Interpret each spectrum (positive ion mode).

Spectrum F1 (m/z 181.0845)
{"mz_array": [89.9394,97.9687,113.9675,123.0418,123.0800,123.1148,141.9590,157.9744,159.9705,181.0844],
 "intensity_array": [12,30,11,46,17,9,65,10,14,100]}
Likely inorganic or metal-containing ion. This scan alone may not settle the call. Retention time: 1.3 min.

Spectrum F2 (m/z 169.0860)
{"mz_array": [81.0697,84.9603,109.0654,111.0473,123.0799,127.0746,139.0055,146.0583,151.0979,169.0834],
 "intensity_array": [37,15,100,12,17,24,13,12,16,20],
 "assignment": ["C6H9+ (C3H4O3 lost)","","C7H9O+ (C2H4O2 lost)","","C8H11O+ (CH2O2 lost)","","","","",""]}
Likely formula C9H12O3 ([M+H]+, ion C9H13O3+). Retention time: 1.3 min.
Structure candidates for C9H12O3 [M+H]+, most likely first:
  (3-methyl-2-oxocyclohex-3-en-1-yl) acetate, CC(=O)OC1CCC=C(C)C1=O 10%
  (1-methyl-2-oxocyclopent-3-en-1-yl)methyl acetate, CC(=O)OCC1(C)CC=CC1=O 7%
  [(1S,3S,6R)-2-oxo-3-bicyclo[4.1.0]heptanyl] acetate, CC(=O)OC1CCC2CC2C1=O 4%
  methyl 2-methyl-4-oxocyclohex-2-ene-1-carboxylate, COC(=O)C1CCC(=O)C=C1C 4%
  none of these 75%

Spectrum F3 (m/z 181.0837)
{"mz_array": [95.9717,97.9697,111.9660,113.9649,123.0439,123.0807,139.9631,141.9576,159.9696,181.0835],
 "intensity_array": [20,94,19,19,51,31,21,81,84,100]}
Likely inorganic or metal-containing ion. This scan alone may not settle the call. Retention time: 1.3 min.

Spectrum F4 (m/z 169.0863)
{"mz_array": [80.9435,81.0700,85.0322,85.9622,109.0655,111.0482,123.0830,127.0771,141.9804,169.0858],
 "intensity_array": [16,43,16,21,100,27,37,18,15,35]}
Ion formula C9H13O3+; adduct and structure open. Retention time: 1.3 min.

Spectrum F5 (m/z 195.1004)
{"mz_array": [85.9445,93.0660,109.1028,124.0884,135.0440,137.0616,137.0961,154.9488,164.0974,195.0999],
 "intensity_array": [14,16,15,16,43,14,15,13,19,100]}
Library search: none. Formula: undetermined. Retention time: 1.3 min.

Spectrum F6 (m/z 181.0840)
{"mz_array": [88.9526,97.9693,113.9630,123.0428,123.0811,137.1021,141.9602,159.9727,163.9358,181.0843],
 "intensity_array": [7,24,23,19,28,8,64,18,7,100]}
Likely inorganic or metal-containing ion. This scan alone may not settle the call. Retention time: 1.3 min.

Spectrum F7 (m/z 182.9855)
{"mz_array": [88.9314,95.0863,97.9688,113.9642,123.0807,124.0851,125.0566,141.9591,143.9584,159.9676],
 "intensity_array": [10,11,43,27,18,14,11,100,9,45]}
Likely inorganic or metal-containing ion. This scan alone may not settle the call. Retention time: 1.3 min.

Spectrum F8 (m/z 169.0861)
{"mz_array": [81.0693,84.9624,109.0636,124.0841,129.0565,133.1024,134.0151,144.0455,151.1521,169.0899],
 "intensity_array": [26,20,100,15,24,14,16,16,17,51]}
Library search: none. Formula: undetermined. By mass alone: 81.0693 C6H9+. Retention time: 1.3 min.

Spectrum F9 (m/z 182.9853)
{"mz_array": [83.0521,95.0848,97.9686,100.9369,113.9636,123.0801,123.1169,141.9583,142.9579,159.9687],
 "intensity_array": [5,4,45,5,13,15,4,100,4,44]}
Probably not a sample metabolite as such: iron adduct ion, FeC5H7N2O2+. Retention time: 1.3 min.

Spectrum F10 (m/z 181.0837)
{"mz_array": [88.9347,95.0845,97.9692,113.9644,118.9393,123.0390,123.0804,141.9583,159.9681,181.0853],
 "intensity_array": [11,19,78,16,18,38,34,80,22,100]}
Likely inorganic or metal-containing ion. This scan alone may not settle the call. Retention time: 1.3 min.

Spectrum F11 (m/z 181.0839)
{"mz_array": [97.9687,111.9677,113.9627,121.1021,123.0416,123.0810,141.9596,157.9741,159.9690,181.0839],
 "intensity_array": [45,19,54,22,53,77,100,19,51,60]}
Likely inorganic or metal-containing ion. This scan alone may not settle the call. Retention time: 1.3 min.

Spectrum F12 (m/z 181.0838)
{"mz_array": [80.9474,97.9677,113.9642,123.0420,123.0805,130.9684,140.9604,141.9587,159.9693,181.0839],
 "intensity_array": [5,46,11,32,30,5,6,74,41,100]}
Likely inorganic or metal-containing ion. This scan alone may not settle the call. Retention time: 1.4 min.

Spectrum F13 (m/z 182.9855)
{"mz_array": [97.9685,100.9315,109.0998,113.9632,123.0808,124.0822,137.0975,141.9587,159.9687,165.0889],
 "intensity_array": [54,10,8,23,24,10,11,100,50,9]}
Likely inorganic or metal-containing ion. Retention time: 1.4 min.

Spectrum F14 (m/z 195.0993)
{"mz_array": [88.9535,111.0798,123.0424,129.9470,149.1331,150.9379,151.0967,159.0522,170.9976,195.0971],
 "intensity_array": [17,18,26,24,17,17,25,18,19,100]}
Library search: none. Formula: undetermined. Retention time: 1.4 min.

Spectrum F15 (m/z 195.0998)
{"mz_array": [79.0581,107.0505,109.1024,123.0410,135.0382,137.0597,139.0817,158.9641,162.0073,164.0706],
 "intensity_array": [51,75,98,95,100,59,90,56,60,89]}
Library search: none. Formula: undetermined. By mass alone: 109.1024 C8H13+. Retention time: 1.4 min.

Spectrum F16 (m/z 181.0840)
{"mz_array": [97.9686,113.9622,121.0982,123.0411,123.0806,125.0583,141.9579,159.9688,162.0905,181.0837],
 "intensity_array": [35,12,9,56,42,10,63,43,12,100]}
Likely inorganic or metal-containing ion. This scan alone may not settle the call. Retention time: 1.4 min.

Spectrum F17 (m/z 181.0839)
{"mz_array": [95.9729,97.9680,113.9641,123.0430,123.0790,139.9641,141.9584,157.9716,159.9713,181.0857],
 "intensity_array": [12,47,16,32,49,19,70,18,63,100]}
Likely inorganic or metal-containing ion. This scan alone may not settle the call. Retention time: 1.4 min.

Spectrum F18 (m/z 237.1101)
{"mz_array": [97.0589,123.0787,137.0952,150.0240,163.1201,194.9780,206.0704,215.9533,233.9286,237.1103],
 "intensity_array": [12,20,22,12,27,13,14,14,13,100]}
Tentative composition C11H18NaO4+. The call may need more than this one scan. Some main peaks are unassigned, so the spectrum may be mixed. Retention time: 1.4 min.

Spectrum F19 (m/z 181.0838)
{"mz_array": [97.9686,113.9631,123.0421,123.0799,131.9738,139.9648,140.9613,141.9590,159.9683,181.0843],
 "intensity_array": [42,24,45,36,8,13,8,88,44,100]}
Likely inorganic or metal-containing ion. Retention time: 1.5 min.

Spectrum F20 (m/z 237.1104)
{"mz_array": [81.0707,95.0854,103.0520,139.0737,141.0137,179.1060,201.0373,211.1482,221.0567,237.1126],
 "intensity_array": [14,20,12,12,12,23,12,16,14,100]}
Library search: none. Formula: undetermined. By mass alone: 95.0854 C7H11+, 81.0707 C6H9+. Retention time: 1.5 min.

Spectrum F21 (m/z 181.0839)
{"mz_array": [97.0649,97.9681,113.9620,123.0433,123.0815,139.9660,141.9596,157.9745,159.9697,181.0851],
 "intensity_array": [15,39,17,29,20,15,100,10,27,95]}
Tentative composition C8H14NaO3+. Some main peaks are unassigned, so the spectrum may be mixed. Retention time: 1.5 min.

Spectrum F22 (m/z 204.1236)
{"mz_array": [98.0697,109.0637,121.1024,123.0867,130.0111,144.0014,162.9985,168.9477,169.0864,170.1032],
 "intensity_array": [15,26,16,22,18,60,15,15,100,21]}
Tentative composition C9H18NO4+. Some main peaks are unassigned, so the spectrum may be mixed. Retention time: 1.5 min.

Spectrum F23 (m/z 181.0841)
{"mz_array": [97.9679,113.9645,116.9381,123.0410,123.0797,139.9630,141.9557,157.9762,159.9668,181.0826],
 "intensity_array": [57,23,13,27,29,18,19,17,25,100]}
Likely inorganic or metal-containing ion. This scan alone may not settle the call. Retention time: 1.5 min.

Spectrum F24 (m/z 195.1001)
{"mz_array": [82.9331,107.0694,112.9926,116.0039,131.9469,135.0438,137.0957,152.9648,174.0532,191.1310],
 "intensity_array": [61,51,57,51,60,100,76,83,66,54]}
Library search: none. Formula: undetermined. By mass alone: 107.0694 C4H11O3+. Retention time: 1.5 min.

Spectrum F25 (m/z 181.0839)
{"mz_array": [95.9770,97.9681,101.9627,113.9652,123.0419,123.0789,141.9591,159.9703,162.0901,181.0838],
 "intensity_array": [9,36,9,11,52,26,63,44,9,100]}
Likely inorganic or metal-containing ion. This scan alone may not settle the call. Retention time: 1.5 min.

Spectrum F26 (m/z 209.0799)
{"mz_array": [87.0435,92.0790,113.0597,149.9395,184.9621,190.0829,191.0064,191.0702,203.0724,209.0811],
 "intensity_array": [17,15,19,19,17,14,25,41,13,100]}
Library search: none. Formula: undetermined. Losses from the precursor: H2O to 191.0702. By mass alone: 87.0435 C4H7O2+. Retention time: 1.5 min.

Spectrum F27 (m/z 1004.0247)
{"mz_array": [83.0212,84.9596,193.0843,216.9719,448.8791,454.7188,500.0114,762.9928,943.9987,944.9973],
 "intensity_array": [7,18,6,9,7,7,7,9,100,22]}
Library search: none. Formula: undetermined. Losses from the precursor: C2H4O2 to 943.9987. Retention time: 1.6 min.

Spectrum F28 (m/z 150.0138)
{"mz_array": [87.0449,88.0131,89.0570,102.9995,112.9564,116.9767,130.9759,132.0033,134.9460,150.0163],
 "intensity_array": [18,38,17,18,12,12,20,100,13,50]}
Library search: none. Formula: undetermined. Losses from the precursor: H2O to 132.0033. Retention time: 1.6 min.

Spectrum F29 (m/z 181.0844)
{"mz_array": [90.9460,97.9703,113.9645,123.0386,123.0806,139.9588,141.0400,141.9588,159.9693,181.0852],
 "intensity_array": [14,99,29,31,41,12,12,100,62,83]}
Likely inorganic or metal-containing ion. This scan alone may not settle the call. Retention time: 1.6 min.

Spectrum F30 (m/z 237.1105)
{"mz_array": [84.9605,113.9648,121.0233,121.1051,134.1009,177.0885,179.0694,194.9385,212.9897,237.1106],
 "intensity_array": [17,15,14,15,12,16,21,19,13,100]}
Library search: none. Formula: undetermined. Losses from the precursor: C2H4O2 to 177.0885. Retention time: 1.6 min.

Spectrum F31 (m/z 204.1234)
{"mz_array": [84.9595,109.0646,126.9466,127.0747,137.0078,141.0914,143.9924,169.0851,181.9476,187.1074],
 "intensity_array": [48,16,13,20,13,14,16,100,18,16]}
Tentative composition C9H18NO4+. Some main peaks are unassigned, so the spectrum may be mixed. Retention time: 1.6 min.

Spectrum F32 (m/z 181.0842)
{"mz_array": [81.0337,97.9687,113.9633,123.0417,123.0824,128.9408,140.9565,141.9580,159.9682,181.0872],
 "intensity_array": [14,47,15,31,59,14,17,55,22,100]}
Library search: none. Formula: undetermined. Retention time: 1.7 min.

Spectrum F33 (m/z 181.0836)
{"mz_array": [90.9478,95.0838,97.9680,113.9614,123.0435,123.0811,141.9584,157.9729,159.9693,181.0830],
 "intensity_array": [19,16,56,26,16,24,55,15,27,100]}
Tentative composition C8H14NaO3+. This ion alone may not settle the call. Some main peaks are unassigned, so the spectrum may be mixed. Retention time: 1.7 min.

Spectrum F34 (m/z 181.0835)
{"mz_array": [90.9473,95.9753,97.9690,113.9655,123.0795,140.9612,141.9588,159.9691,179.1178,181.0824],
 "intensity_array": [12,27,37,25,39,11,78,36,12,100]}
Tentative composition C8H14NaO3+. This ion alone may not settle the call. Some main peaks are unassigned, so the spectrum may be mixed. Retention time: 1.7 min.

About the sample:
Acquired on: maXis
Sample: method: maXis; run type: blank
Project: UCSF E lenta cultures of 30 isolates
